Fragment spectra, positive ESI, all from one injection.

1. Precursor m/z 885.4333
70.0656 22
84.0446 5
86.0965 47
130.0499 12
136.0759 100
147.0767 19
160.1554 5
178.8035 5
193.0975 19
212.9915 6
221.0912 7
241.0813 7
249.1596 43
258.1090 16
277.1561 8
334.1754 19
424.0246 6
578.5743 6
Low-mass fragments fit 147.0767 C5H11N2O3+, 136.0759 C8H10NO+, 130.0499 C5H8NO3+, 86.0965 C5H12N+, 70.0656 C4H8N+. No confident formula. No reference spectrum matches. Elutes at 5.7 min.

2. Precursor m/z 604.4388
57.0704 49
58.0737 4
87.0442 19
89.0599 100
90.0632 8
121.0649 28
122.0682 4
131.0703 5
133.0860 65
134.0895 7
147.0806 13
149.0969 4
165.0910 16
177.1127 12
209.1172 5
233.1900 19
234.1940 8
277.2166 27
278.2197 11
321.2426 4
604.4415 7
Low-mass fragments fit 133.0860 C6H13O3+, 131.0703 C6H11O3+, 121.0649 C8H9O+, 89.0599 C4H9O2+, 87.0442 C4H7O2+, 57.0704 C4H9+. No confident formula. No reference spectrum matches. Elutes at 11.8 min.

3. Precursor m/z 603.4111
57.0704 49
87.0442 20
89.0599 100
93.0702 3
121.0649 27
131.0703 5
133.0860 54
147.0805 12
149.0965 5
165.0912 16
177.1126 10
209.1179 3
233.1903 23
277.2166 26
[M+H]+ of C32H58O10; best candidate, uncertain: Igepal CA, CC(C)(C)CC(C)(C)c1ccc(OCCOCCOCCOCCOCCOCCOCCOCCOCCO)cc1. Confidence 0.58. Elutes at 11.8 min.
Ranked candidates for C32H58O10 [M+H]+: 58% Igepal CA, CC(C)(C)CC(C)(C)c1ccc(OCCOCCOCCOCCOCCOCCOCCOCCOCCO)cc1; 42% other
Assigned peaks: 57.0704 = C4H9+; 87.0442 = C4H7O2+; 89.0599 = C4H9O2+; 121.0649 = C8H9O+; 131.0703 = C6H11O3+; 133.0860 = C6H13O3+; 147.0805 = C10H11O+; 149.0965 = C10H13O+; 165.0912 = C10H13O2+; 177.1126 = C8H17O4+; 233.1903 = C16H25O+; 277.2166 = C18H29O2+

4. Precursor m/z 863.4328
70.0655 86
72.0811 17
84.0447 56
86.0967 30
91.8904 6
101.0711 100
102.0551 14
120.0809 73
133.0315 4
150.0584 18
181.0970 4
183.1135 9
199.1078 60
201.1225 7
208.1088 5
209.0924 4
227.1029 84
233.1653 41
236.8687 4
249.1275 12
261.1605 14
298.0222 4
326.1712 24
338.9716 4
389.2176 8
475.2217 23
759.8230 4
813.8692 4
Low-mass fragments fit 120.0809 C8H10N+, 102.0551 C4H8NO2+, 101.0711 C4H9N2O+, 86.0967 C5H12N+, 84.0447 C4H6NO+, 72.0811 C4H10N+, 70.0655 C4H8N+. No confident formula. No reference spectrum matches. Elutes at 6.0 min.

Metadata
Source: Bacteroides thetaiotaomicron
MS platform: Q Exactive
Sample metadata: strain: VPI-5482; time: 72 h; extract: C18 SPE, methanol-water (1:1); treatment: Cheese extract; method: C18 reverse phase, positive mode, Q Exactive; medium: PSB
Study: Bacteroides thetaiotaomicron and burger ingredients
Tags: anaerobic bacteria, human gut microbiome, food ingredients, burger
